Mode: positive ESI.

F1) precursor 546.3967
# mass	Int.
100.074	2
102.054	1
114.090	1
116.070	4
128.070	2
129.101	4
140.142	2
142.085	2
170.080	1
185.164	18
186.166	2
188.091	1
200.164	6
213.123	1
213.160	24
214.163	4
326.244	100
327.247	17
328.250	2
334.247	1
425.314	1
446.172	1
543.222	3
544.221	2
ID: [M+H]+ of C30H51N5O4; a weak lead is CNC(C(=O)NC(C(=O)N(C)C(C(=O)NC(C(=O)NCCc1ccccc1)C(C)C)C(C)C)C(C)C)C(C)C or something close to it. Class: Carboxylic acids and derivatives. Eluted at 6.9 min.
Structure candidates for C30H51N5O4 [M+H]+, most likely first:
CNC(C(=O)NC(C(=O)N(C)C(C(=O)NC(C(=O)NCCc1ccccc1)C(C)C)C(C)C)C(C)C)C(C)C 0.53
Rhabdopeptide K, CNC(C(=O)NC(C(=O)NC(C(=O)N(C)C(C(=O)NCCc1ccccc1)C(C)C)C(C)C)C(C)C)C(C)C 0.09
not listed 0.38
Peak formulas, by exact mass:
213.160 C11H21N2O2+
200.164 C11H22NO2+
185.164 C10H21N2O+
116.070 C5H10NO2+

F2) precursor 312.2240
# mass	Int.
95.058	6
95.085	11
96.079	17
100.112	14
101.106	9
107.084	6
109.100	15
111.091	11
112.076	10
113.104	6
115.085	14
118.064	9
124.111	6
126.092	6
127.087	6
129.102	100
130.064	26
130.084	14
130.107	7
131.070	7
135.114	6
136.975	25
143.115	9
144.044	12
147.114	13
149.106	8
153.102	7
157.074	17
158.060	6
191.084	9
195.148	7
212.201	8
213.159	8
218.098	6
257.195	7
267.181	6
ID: By mass alone: 115.085 C5H11N2O+, 101.106 C5H13N2+, 100.112 C6H14N+. Formula: undetermined. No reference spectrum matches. Eluted at 7.1 min.

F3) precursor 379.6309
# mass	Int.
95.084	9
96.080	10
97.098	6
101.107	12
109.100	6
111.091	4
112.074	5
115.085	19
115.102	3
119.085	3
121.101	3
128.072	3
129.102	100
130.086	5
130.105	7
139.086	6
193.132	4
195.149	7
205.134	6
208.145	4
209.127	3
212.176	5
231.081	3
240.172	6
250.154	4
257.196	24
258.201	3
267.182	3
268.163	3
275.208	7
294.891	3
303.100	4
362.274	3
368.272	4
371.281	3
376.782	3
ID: By mass alone: 115.085 C5H11N2O+, 101.107 C5H13N2+. Formula: undetermined. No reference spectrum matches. Eluted at 7.1 min.

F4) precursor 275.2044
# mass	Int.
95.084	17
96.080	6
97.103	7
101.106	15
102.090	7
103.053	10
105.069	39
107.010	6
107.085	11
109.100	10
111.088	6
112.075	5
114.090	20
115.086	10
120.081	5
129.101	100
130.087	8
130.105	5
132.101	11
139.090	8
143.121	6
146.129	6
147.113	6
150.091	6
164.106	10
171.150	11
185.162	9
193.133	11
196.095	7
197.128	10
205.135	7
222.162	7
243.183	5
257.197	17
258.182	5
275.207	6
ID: Formula candidates: C12H27N4O3+, score 0.79. The first would be C12H26N4O3 as [M+H]+. If C12H27N4O3+: fragment formulas: 258.182 C12H24N3O3+, 257.197 C12H25N4O2+, 197.128 C10H17N2O2+, 193.133 C11H17N2O+, 185.162 C10H21N2O+, 171.150 C9H19N2O+, 164.106 C10H14NO+, 150.091 C9H12NO+, 147.113 C6H15N2O2+, 132.101 C6H14NO2+, 130.087 C6H12NO2+, 120.081 C8H10N+, 115.086 C5H11N2O+, 114.090 C6H12NO+, 112.075 C6H10NO+, 109.100 C8H13+, 107.085 C8H11+, 105.069 C8H9+, 103.053 C8H7+, 102.090 C5H12NO+, 101.106 C5H13N2+, 96.080 C6H10N+, 95.084 C7H11+. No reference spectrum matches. Eluted at 7.1 min.

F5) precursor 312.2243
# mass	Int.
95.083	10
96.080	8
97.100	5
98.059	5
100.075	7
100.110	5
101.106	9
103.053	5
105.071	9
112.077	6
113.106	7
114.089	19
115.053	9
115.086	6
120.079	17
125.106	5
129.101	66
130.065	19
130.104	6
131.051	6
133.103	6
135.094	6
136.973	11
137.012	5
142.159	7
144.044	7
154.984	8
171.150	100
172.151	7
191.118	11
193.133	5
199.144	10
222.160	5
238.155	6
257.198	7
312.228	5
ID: By mass alone: 142.159 C9H20N+, 115.086 C5H11N2O+, 113.106 C6H13N2+, 101.106 C5H13N2+, 100.110 C6H14N+. Formula: undetermined. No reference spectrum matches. Eluted at 7.2 min.

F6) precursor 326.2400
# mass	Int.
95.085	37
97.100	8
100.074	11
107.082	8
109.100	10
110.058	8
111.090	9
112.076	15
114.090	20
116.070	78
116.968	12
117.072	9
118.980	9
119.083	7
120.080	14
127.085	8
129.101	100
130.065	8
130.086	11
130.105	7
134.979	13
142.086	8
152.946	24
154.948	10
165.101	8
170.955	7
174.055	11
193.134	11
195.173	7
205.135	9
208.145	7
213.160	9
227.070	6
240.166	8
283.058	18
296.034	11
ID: Ion formula probably C17H32N3O3+. May be an in-source fragment. Eluted at 7.2 min.
Peak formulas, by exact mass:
195.173 C13H23O+
193.134 C11H17N2O+
174.055 C10H8NO2+
165.101 C9H13N2O+
142.086 C7H12NO2+
130.086 C6H12NO2+
130.065 C9H8N+
127.085 C6H11N2O+
120.080 C8H10N+
119.083 C9H11+
116.070 C5H10NO2+
114.090 C6H12NO+
112.076 C6H10NO+
111.090 C6H11N2+
110.058 C6H8NO+
109.100 C8H13+
107.082 C3H11N2O2+
100.074 C5H10NO+
97.100 C7H13+
95.085 C7H11+

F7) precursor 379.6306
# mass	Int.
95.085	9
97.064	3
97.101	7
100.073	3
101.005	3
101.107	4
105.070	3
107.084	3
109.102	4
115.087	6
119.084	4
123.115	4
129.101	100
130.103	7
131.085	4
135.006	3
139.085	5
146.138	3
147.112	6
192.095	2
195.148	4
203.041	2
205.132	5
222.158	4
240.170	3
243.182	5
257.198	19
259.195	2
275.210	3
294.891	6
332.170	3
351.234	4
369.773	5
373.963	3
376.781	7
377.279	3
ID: By mass alone: 115.087 C5H11N2O+, 97.101 C7H13+. Formula: undetermined. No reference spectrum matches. Eluted at 7.2 min.

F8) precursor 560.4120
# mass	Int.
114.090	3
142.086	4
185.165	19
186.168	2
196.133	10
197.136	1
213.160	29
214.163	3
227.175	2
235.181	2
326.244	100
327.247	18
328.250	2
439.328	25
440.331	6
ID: [M+H]+ of C31H53N5O4; a weak lead is CNC(C(=O)NC(C(=O)N(C)C(C(=O)N(C)C(C(=O)NCCc1ccccc1)C(C)C)C(C)C)C(C)C)C(C)C or something close to it. Eluted at 7.3 min.
Structure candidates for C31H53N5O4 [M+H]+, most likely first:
CNC(C(=O)NC(C(=O)N(C)C(C(=O)N(C)C(C(=O)NCCc1ccccc1)C(C)C)C(C)C)C(C)C)C(C)C 0.55
CC(C)C(N)C(=O)N(C)C(C(=O)N(C)C(C(=O)N(C)C(C(=O)NCCc1ccccc1)C(C)C)C(C)C)C(C)C (in silico) 0.04
not listed 0.41
Peak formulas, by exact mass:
213.160 C11H21N2O2+
196.133 C11H18NO2+
185.165 C10H21N2O+
142.086 C7H12NO2+

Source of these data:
Species: Photorhabdus or Xenorhabdus
Instrument: impact
Preparation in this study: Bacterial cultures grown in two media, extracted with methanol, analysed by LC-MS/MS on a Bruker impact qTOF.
Extract: methanol
Material: bacterial culture extract
Method: Bruker impact qTOF LC-MS/MS
Title: PhotoXeno Thai screen
MassIVE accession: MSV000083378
